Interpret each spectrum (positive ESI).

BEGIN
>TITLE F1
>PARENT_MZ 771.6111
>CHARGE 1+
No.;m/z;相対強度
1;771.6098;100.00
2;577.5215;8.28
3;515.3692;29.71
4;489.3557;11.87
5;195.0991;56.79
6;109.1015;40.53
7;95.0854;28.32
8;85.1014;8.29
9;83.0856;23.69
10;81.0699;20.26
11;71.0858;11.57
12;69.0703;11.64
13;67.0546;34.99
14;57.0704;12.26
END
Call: Best ion formula, uncertain: C46H84NaO7+. tR 610 s.
Fragment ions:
  m/z 57.0704 C4H9+
  m/z 67.0546 C5H7+
  m/z 69.0703 C5H9+
  m/z 71.0858 C5H11+
  m/z 81.0699 C6H9+
  m/z 83.0856 C6H11+
  m/z 85.1014 C6H13+
  m/z 95.0854 C7H11+
  m/z 109.1015 C8H13+
  m/z 195.0991 C9H16NaO3+
  m/z 515.3692 C30H52NaO5+
  m/z 577.5215 C37H69O4+
  m/z 771.6098 C46H84NaO7+ precursor

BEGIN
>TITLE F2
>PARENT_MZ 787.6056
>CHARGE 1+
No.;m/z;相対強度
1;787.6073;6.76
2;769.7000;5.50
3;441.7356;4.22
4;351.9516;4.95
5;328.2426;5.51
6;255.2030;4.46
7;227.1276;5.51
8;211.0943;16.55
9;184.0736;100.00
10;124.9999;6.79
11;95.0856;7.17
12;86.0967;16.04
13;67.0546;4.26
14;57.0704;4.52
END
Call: Low-mass fragments fit 95.0856 C7H11+, 86.0967 C5H12N+. No formula scored well. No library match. tR 569 s.

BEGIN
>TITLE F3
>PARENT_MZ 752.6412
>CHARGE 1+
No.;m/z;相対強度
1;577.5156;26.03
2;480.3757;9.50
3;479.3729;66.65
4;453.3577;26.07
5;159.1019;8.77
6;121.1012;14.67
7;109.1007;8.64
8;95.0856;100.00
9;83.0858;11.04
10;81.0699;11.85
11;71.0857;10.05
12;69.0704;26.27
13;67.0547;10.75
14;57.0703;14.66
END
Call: Best ion formula, uncertain: C45H86NO7+. tR 606 s.
Fragment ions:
  m/z 57.0703 C4H9+
  m/z 67.0547 C5H7+
  m/z 69.0704 C5H9+
  m/z 71.0857 C5H11+
  m/z 81.0699 C6H9+
  m/z 83.0858 C6H11+
  m/z 95.0856 C7H11+
  m/z 109.1007 C8H13+
  m/z 121.1012 C9H13+
  m/z 159.1019 C8H15O3+
  m/z 453.3577 C27H49O5+
  m/z 479.3729 C29H51O5+
  m/z 577.5156 C37H69O4+

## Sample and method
Acquired on: Q Exactive
Run details: run type: blank
Dataset: ABX 3D Mouse Plates 22-28
MassIVE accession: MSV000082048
